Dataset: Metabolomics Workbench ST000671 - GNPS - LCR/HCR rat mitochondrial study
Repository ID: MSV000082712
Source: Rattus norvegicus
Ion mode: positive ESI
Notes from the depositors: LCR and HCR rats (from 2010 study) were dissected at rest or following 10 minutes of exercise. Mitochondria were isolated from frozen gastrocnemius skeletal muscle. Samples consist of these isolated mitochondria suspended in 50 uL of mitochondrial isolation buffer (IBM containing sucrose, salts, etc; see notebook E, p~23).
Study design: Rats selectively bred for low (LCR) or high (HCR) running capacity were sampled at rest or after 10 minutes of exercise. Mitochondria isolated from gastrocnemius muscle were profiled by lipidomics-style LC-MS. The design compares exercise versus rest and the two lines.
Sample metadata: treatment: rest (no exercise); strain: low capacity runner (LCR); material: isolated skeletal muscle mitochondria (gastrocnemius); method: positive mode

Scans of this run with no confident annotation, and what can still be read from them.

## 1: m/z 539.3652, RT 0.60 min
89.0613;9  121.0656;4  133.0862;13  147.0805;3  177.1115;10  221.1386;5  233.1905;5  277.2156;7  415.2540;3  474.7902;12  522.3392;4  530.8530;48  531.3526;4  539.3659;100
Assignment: By mass alone: 133.0862 C6H13O3+, 121.0656 C8H9O+. Possible markers: 133.0862 (polyethylene glycol unit). Formula: undetermined. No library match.

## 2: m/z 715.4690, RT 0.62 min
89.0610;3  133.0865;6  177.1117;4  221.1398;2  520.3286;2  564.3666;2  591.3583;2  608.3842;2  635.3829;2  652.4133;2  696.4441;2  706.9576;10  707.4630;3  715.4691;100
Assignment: By mass alone: 133.0865 C6H13O3+. Possible markers: 133.0865 (polyethylene glycol unit). Formula: undetermined. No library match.

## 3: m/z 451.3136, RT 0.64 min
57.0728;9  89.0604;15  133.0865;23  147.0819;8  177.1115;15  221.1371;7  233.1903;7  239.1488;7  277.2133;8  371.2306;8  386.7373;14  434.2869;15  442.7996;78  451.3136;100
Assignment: By mass alone: 133.0865 C6H13O3+, 89.0604 C4H9O2+. Possible markers: 133.0865 (polyethylene glycol unit), 89.0604 (polyethylene glycol unit). Formula: undetermined. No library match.

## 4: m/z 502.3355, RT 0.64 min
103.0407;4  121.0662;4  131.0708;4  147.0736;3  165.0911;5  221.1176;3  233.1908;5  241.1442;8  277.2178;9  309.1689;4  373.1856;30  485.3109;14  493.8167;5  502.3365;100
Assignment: [M+NH4]+ of C26H44O8; best candidate, uncertain: CC(C)(C)CC(C)(C)c1ccc(OCCOCCOCCOCCOCCOCC(=O)O)cc1. Likely class: Benzene and substituted derivatives.
Annotated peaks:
  502.3365 C26H48NO8+ (precursor)
  485.3109 C26H45O8+ loss of NH3
  373.1856 C18H29O8+ loss of C8H19N
  277.2178 C18H29O2+
  241.1442 C13H21O4+
  233.1908 C16H25O+
  221.1176 C13H17O3+
  165.0911 C10H13O2+
  131.0708 C6H11O3+
Possible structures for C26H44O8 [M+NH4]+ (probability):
  CC(C)(C)CC(C)(C)c1ccc(OCCOCCOCCOCCOCCOCC(=O)O)cc1, p=56%
  CCCCCCCCc1ccc(OCCOCCOCCOCCOCCOCC(=O)O)cc1, p=9%
  CCCCCC(C)(C)c1ccc(OCCOCCOCCOCCOCCOCC(=O)O)cc1, p=8%
  something else, p=27%

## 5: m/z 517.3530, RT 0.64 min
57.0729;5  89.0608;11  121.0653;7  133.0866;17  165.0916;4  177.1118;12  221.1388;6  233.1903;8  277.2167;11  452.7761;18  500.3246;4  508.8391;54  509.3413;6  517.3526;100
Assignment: By mass alone: 133.0866 C6H13O3+, 121.0653 C8H9O+. Possible markers: 133.0866 (polyethylene glycol unit). Formula: undetermined. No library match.

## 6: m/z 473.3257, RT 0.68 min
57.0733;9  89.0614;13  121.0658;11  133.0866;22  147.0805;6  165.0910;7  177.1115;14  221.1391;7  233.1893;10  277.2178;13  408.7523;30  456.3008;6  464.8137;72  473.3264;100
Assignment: By mass alone: 133.0866 C6H13O3+, 121.0658 C8H9O+. Possible markers: 133.0866 (polyethylene glycol unit). Formula: undetermined. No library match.

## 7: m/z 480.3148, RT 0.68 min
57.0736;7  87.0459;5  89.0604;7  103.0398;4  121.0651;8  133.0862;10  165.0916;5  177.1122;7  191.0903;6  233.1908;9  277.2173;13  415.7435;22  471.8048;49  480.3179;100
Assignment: By mass alone: 133.0862 C6H13O3+, 121.0651 C8H9O+, 103.0398 C4H7O3+, 89.0604 C4H9O2+. Possible markers: 133.0862 (polyethylene glycol unit). Formula: undetermined. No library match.

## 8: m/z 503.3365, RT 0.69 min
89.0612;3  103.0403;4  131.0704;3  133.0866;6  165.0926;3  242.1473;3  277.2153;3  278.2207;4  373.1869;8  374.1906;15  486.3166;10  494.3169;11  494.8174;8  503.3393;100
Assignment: Ion formula probably C30H47O6+. The call may need more than this one scan.

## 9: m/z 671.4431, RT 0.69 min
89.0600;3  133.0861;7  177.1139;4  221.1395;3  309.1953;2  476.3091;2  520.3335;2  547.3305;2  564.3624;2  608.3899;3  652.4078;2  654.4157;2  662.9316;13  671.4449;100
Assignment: By mass alone: 133.0861 C6H13O3+, 89.0600 C4H9O2+. Possible markers: 133.0861 (polyethylene glycol unit), 89.0600 (polyethylene glycol unit). Formula: undetermined. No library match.

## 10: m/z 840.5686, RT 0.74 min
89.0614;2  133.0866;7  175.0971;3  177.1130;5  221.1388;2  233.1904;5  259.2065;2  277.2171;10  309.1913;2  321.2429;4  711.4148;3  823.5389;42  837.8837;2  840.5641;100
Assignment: [M+NH4]+ of C42H78O15; best candidate, uncertain: Triton X-100.14, CC(C)(C)CC(C)(C)c1ccc(OCCOCCOCCOCCOCCOCCOCCOCCOCCOCCOCCOCCOCCOCCO)cc1.
Annotated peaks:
  840.5641 C42H82NO15+ (precursor)
  823.5389 C42H79O15+ loss of NH3
  711.4148 C34H63O15+ loss of C8H19N
  321.2429 C20H33O3+
  309.1913 C14H29O7+
  277.2171 C18H29O2+
  233.1904 C16H25O+
  221.1388 C10H21O5+
  177.1130 C8H17O4+
  175.0971 C8H15O4+
  133.0866 C6H13O3+
Possible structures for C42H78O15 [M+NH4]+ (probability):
  Triton X-100.14, CC(C)(C)CC(C)(C)c1ccc(OCCOCCOCCOCCOCCOCCOCCOCCOCCOCCOCCOCCOCCOCCO)cc1, p=59%
  CCCCCCCCc1ccc(OCCOCCOCCOCCOCCOCCOCCOCCOCCOCCOCCOCCOCCOCCO)cc1, p=6%
  something else, p=35%

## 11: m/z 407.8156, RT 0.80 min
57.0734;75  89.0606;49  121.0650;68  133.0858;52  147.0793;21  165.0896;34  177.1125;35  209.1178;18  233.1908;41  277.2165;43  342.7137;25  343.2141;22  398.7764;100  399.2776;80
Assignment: By mass alone: 121.0650 C8H9O+, 89.0606 C4H9O2+. Possible markers: 89.0606 (polyethylene glycol unit). Formula: undetermined. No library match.

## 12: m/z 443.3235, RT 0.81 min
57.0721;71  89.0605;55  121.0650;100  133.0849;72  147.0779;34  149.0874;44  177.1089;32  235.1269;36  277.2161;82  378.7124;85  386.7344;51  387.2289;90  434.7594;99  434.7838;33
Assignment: By mass alone: 121.0650 C8H9O+, 89.0605 C4H9O2+. Possible markers: 89.0605 (polyethylene glycol unit). Formula: undetermined. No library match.

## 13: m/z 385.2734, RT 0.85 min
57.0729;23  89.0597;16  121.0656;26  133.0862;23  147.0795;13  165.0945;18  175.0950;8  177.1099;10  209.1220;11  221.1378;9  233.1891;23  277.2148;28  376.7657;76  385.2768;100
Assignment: By mass alone: 133.0862 C6H13O3+, 121.0656 C8H9O+, 89.0597 C4H9O2+. Possible markers: 133.0862 (polyethylene glycol unit), 89.0597 (polyethylene glycol unit). Formula: undetermined. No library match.

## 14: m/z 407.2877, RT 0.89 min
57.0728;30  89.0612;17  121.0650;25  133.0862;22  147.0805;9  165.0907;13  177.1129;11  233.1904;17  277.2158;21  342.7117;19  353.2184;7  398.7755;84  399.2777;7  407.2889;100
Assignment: By mass alone: 133.0862 C6H13O3+, 121.0650 C8H9O+. Possible markers: 133.0862 (polyethylene glycol unit). Formula: undetermined. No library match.

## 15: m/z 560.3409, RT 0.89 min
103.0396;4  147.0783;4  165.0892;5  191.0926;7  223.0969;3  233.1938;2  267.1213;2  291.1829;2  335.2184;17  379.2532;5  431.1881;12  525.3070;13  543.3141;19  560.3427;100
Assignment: Mass differences fit H2O + NH3 to 525.3070. By mass alone: 103.0396 C4H7O3+. Formula: undetermined. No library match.

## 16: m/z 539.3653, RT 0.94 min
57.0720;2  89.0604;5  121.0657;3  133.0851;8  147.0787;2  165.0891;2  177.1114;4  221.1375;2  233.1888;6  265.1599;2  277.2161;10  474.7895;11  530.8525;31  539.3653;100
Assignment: By mass alone: 121.0657 C8H9O+, 89.0604 C4H9O2+. Formula: undetermined. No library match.

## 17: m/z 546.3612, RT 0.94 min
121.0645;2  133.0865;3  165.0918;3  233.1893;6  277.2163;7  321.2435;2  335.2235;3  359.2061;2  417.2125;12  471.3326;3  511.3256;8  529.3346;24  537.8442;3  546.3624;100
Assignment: Ion C28H52NO9+, likely [M+NH4]+ of C28H48O9; structure open.
Annotated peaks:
  546.3624 C28H52NO9+ (precursor)
  511.3256 C28H47O8+ loss of H2O + NH3
  471.3326 C26H47O7+ loss of C2H5NO2
  417.2125 C20H33O9+ loss of C8H19N
  359.2061 C18H31O7+ loss of C10H21NO2
  321.2435 C20H33O3+
  277.2163 C18H29O2+
  233.1893 C16H25O+
  165.0918 C10H13O2+
  133.0865 C6H13O3+
  121.0645 C8H9O+
Possible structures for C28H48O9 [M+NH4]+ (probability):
  CC(C)(C)CC(C)(C)c1ccc(OCCOCCOCCOCCOCCOCCOCC(=O)O)cc1 (in silico), p=19%
  CCCCCCCCc1ccc(OCCOCCOCCOCCOCCOCCOCC(=O)O)cc1, p=10%
  something else, p=71%

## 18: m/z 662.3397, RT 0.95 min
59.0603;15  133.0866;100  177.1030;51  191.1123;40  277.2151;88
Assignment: By mass alone: 133.0866 C6H13O3+, 59.0603 C2H7N2+. Possible markers: 133.0866 (polyethylene glycol unit). Formula: undetermined. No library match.

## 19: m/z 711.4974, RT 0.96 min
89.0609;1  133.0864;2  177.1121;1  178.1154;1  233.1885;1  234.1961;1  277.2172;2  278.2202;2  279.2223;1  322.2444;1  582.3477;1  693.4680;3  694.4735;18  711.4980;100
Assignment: Mass differences fit NH3 to 694.4735. By mass alone: 133.0864 C6H13O3+. Formula: undetermined. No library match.

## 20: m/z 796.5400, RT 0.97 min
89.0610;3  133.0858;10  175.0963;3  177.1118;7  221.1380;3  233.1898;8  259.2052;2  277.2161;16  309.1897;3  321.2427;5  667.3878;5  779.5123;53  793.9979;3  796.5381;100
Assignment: [M+NH4]+ of C40H74O14; best candidate, uncertain: Triton X-100.13, CC(C)(C)CC(C)(C)c1ccc(OCCOCCOCCOCCOCCOCCOCCOCCOCCOCCOCCOCCOCCO)cc1.
Annotated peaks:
  796.5381 C40H78NO14+ (precursor)
  779.5123 C40H75O14+ loss of NH3
  667.3878 C32H59O14+ loss of C8H19N
  321.2427 C20H33O3+
  309.1897 C14H29O7+
  277.2161 C18H29O2+
  259.2052 C18H27O+
  233.1898 C16H25O+
  221.1380 C10H21O5+
  177.1118 C8H17O4+
  175.0963 C8H15O4+
  133.0858 C6H13O3+
Possible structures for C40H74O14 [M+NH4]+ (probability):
  Triton X-100.13, CC(C)(C)CC(C)(C)c1ccc(OCCOCCOCCOCCOCCOCCOCCOCCOCCOCCOCCOCCOCCO)cc1, p=66%
  something else, p=34%

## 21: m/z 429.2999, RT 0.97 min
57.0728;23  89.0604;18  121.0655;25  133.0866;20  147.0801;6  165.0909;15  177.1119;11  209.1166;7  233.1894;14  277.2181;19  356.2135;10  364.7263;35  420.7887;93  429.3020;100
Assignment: By mass alone: 133.0866 C6H13O3+, 121.0655 C8H9O+, 89.0604 C4H9O2+. Possible markers: 133.0866 (polyethylene glycol unit), 89.0604 (polyethylene glycol unit). Formula: undetermined. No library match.

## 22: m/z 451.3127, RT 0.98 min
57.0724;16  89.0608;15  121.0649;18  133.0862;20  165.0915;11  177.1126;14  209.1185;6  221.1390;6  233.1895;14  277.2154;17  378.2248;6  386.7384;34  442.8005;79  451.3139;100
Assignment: By mass alone: 133.0862 C6H13O3+, 121.0649 C8H9O+. Possible markers: 133.0862 (polyethylene glycol unit). Formula: undetermined. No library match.

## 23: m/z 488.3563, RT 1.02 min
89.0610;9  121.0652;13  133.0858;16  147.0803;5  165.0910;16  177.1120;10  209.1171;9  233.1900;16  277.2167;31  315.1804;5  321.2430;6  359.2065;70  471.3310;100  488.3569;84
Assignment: Tentatively CC(C)(C)CC(C)(C)c1ccc(OCCOCCOCCOCCOCCOCCO)cc1 or a related isomer (C26H46O7, [M+NH4]+).
Annotated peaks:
  488.3569 C26H50NO7+ (precursor)
  471.3310 C26H47O7+ loss of NH3
  359.2065 C18H31O7+ loss of C8H19N
  315.1804 C16H27O6+ loss of C10H23NO
  233.1900 C16H25O+
  209.1171 C12H17O3+
  165.0910 C10H13O2+
  147.0803 C10H11O+
  121.0652 C8H9O+
Possible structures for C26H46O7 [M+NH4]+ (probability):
  CC(C)(C)CC(C)(C)c1ccc(OCCOCCOCCOCCOCCOCCO)cc1, p=46%
  something else, p=54%

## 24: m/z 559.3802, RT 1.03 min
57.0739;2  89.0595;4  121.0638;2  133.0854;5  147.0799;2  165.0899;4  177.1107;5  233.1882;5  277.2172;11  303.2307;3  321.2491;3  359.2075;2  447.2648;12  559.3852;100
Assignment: Ion formula probably C30H55O9+. Another ion of the same compound would help confirm this.

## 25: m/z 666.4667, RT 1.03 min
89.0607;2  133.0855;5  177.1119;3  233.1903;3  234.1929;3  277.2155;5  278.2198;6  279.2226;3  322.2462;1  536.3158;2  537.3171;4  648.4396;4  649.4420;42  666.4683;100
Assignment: Ion formula probably C34H66NO11+. The selected precursor is its M+2 isotope peak.

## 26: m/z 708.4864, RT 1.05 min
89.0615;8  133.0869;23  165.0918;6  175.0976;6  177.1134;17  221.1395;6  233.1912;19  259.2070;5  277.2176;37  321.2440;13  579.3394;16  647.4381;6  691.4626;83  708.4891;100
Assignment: [M+NH4]+ of C36H66O12; best candidate, uncertain: Octoxynol-11, CC(C)(C)CC(C)(C)c1ccc(OCCOCCOCCOCCOCCOCCOCCOCCOCCOCCOCCO)cc1.
Annotated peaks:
  708.4891 C36H70NO12+ (precursor)
  691.4626 C36H67O12+ loss of NH3
  647.4381 C34H63O11+ loss of C2H7NO
  579.3394 C28H51O12+ loss of C8H19N
  321.2440 C20H33O3+
  277.2176 C18H29O2+
  259.2070 C18H27O+
  233.1912 C16H25O+
  221.1395 C10H21O5+
  175.0976 C8H15O4+
  165.0918 C10H13O2+
  133.0869 C6H13O3+
Possible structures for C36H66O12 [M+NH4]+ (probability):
  Octoxynol-11, CC(C)(C)CC(C)(C)c1ccc(OCCOCCOCCOCCOCCOCCOCCOCCOCCOCCOCCO)cc1, p=56%
  CCCCCCCCc1ccc(OCCOCCOCCOCCOCCOCCOCCOCCOCCOCCOCCO)cc1, p=8%
  something else, p=36%

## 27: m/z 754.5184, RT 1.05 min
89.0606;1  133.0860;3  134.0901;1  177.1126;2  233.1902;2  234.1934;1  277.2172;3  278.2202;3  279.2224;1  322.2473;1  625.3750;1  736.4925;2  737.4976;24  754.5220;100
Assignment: Mass differences fit NH3 to 737.4976. By mass alone: 89.0606 C4H9O2+. Formula: undetermined. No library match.

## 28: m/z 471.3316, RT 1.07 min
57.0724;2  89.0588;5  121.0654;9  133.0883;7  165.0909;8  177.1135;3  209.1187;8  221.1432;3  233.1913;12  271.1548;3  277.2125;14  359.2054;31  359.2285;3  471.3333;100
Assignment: Ion formula probably C26H47O7+. A better scan would help confirm this.
Annotated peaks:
  471.3333 C26H47O7+ (precursor)
  359.2054 C18H31O7+ loss of C8H16
  271.1548 C14H23O5+
  233.1913 C16H25O+
  165.0909 C10H13O2+
  121.0654 C8H9O+
Possible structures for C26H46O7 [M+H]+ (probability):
  CC(C)(C)CC(C)(C)c1ccc(OCCOCCOCCOCCOCCOCCO)cc1, p=21%
  CCCCCCCCc1ccc(OCCOCCOCCOCCOCCOCCO)cc1, p=8%
  CCCCCCCCOCCOCCOCCOCCOCCOCCOc1ccccc1, p=4%
  something else, p=67%

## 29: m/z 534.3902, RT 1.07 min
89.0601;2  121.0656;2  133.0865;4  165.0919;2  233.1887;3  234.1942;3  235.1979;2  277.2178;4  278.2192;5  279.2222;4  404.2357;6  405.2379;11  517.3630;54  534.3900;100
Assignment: Ion formula probably C28H54NO8+. The selected precursor is its M+2 isotope peak.
